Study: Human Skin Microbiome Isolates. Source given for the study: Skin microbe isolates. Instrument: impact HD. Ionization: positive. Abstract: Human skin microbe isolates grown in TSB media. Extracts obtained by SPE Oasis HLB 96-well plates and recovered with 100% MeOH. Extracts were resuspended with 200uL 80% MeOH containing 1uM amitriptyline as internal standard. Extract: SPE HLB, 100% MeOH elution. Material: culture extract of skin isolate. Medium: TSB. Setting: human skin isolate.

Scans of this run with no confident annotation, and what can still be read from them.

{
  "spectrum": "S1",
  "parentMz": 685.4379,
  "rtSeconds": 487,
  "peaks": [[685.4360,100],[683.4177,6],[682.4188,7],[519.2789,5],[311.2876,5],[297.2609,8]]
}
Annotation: Ion formula probably C42H63NaO4P+. This ion alone may not settle the call.

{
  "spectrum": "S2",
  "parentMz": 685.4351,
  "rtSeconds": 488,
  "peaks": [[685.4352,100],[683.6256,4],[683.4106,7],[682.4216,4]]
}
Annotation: Ion formula probably C42H63NaO4P+. This ion alone may not settle the call.

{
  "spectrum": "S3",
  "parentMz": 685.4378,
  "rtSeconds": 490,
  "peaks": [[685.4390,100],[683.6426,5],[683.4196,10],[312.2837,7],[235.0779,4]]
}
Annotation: Composition C42H63NaO4P+; not identified further. This ion alone may not settle the call.

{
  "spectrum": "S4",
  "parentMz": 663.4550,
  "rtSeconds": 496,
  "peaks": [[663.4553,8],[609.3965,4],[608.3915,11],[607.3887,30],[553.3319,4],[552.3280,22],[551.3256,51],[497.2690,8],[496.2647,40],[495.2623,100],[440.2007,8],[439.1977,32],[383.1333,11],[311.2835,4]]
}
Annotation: Composition C42H64O4P+; not identified further. This scan alone may not settle the call.

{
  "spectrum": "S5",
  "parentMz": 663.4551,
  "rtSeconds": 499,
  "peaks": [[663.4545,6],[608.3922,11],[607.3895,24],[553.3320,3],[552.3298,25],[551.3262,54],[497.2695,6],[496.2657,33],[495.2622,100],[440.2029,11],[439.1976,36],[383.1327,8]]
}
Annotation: Composition C42H64O4P+; not identified further. This scan alone may not settle the call.

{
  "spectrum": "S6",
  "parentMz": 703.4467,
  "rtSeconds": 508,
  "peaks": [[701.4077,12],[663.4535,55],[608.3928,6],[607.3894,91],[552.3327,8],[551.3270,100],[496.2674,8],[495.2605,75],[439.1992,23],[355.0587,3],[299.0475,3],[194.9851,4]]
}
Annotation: Ion formula probably C42H65NaO5P+.

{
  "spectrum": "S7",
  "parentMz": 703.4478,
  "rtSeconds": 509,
  "peaks": [[701.4112,7],[664.4578,4],[663.4536,63],[608.3881,10],[607.3907,96],[552.3289,9],[551.3253,100,"C32H49NaO4P+"],[496.2661,4],[495.2640,87,"C28H41NaO4P+"],[439.1969,13],[115.9350,4]]
}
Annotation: Ion formula probably C42H65NaO5P+.

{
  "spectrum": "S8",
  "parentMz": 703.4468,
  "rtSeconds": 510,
  "peaks": [[701.4141,6],[664.4516,3],[663.4525,51],[608.3912,6],[607.3909,88,"C38H56O4P+ (loss of C4H9NaO)"],[552.3233,9],[551.3285,100,"C34H48O4P+"],[496.2628,17],[495.2625,97,"C28H41NaO4P+"],[495.2095,3],[439.1997,15,"C24H33NaO4P+"]]
}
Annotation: Ion formula probably C42H65NaO5P+.

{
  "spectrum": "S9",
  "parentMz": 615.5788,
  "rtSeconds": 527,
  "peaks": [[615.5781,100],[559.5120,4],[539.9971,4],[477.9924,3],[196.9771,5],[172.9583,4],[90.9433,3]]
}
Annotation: Likely inorganic or metal-containing ion.

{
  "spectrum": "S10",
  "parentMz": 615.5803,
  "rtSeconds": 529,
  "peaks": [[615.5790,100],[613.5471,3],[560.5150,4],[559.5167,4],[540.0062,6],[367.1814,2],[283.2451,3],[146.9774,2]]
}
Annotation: Ion formula probably C38H76N2NaO2+. This scan alone may not settle the call.

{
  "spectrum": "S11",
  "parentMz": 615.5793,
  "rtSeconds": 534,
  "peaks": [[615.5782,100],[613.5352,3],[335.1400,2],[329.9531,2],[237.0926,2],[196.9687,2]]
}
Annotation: Likely inorganic or metal-containing ion.

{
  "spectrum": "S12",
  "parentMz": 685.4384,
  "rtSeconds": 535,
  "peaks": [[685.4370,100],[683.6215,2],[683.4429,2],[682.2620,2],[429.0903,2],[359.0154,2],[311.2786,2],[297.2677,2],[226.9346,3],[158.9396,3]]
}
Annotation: Ion formula probably C42H63NaO4P+. This ion alone may not settle the call.

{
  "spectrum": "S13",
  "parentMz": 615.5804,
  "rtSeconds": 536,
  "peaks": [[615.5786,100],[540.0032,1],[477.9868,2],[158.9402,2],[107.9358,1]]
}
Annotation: Likely inorganic or metal-containing ion.

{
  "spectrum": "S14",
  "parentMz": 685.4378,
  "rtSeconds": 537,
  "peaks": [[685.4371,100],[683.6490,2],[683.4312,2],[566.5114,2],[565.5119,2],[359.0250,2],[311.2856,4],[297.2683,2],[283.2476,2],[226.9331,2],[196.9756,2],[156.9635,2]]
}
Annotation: Ion formula probably C42H63NaO4P+. This ion alone may not settle the call.

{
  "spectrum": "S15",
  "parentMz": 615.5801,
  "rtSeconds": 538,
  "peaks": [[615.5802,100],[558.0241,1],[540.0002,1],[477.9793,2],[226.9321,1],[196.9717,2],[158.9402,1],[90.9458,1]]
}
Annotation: Likely inorganic or metal-containing ion.
